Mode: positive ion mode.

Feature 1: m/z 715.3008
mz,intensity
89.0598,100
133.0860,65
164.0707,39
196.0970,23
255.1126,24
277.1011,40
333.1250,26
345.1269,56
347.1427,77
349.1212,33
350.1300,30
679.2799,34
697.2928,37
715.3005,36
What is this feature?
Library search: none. Ranked ion formulas (unconfirmed): C35H47N4O10S+ (97% of fragment height). Mass differences fit 2 H2O to 679.2799. Small ions: 133.0860 C6H13O3+, 89.0598 C4H9O2+. Eluted at 361 s.

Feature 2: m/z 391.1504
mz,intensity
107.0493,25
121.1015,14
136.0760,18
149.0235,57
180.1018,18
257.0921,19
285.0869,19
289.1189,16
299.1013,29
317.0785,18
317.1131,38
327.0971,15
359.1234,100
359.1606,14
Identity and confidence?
Tentative composition C19H23N2O7+. Eluted at 371 s.
Candidates for C19H22N2O7 [M+H]+, with the chance of each: COC(=O)C1=C(C)N2CCOC2(C)C(C(=O)OC)C1c1cccc([N+](=O)[O-])c1: 0.13 | something else: 0.87
Peak formulas, by exact mass: m/z 107.0493 C7H7O+ | m/z 121.1015 C9H13+ | m/z 136.0760 C8H10NO+ | m/z 149.0235 C8H5O3+ | m/z 180.1018 C10H14NO2+ | m/z 257.0921 C14H13N2O3+ | m/z 285.0869 C15H13N2O4+ | m/z 289.1189 C15H17N2O4+ | m/z 299.1013 C13H17NO7+• | m/z 317.0785 C15H13N2O6+ | m/z 317.1131 C16H17N2O5+ | m/z 327.0971 C17H15N2O5+ | m/z 359.1234 C18H19N2O6+

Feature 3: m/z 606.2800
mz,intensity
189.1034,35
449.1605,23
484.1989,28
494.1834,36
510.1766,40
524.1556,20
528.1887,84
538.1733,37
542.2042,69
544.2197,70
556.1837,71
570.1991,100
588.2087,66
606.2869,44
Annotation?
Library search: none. Formula: undetermined. Eluted at 375 s.

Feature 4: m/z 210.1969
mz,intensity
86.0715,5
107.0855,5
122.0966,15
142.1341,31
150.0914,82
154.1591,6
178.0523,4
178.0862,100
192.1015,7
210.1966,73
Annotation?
Tentative composition C12H24N3+. This ion alone may not settle the call. Much of the strong signal is not assigned to this ion. Eluted at 381 s.

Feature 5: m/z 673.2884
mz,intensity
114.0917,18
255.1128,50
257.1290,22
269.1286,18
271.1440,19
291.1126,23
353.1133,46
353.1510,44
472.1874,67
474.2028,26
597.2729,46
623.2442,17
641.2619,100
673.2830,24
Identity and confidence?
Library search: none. Ranked ion formulas (unconfirmed): C36H41N4O9+ (96% of fragment height). Mass differences fit CH4O to 641.2619. Small ions: 114.0917 C6H12NO+. Eluted at 383 s.

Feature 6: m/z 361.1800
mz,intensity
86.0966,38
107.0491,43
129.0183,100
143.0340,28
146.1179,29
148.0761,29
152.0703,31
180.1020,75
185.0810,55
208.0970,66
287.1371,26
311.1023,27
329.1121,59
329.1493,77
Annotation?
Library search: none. Formula: undetermined. Small ions: 146.1179 C7H16NO2+, 107.0491 C7H7O+, 86.0966 C5H12N+. Eluted at 384 s.

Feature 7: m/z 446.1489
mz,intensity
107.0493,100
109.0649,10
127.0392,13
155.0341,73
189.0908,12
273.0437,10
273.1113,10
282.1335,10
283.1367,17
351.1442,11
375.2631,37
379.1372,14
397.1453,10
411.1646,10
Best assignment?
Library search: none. Formula: undetermined. Small ions: 155.0341 C7H7O4+, 127.0392 C6H7O3+, 109.0649 C7H9O+, 107.0493 C7H7O+. Eluted at 389 s.

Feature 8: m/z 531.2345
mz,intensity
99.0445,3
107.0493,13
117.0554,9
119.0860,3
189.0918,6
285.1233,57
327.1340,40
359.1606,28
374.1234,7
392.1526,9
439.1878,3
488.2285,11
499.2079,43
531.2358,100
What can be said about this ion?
Tentative composition C27H35N2O9+. Eluted at 395 s.
Peak formulas, by exact mass: m/z 99.0445 C5H7O2+ | m/z 107.0493 C7H7O+ | m/z 117.0554 C5H9O3+ | m/z 119.0860 C9H11+ | m/z 189.0918 C12H13O2+ | m/z 285.1233 C16H17N2O3+ | m/z 327.1340 C18H19N2O4+ | m/z 359.1606 C19H23N2O5+ | m/z 374.1234 C19H20NO7+ | m/z 439.1878 C24H27N2O6+ | m/z 488.2285 C26H34NO8+ | m/z 499.2079 C26H31N2O8+ | m/z 531.2358 precursor

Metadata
Source given for the study: environmental samples
MS platform: Q Exactive
This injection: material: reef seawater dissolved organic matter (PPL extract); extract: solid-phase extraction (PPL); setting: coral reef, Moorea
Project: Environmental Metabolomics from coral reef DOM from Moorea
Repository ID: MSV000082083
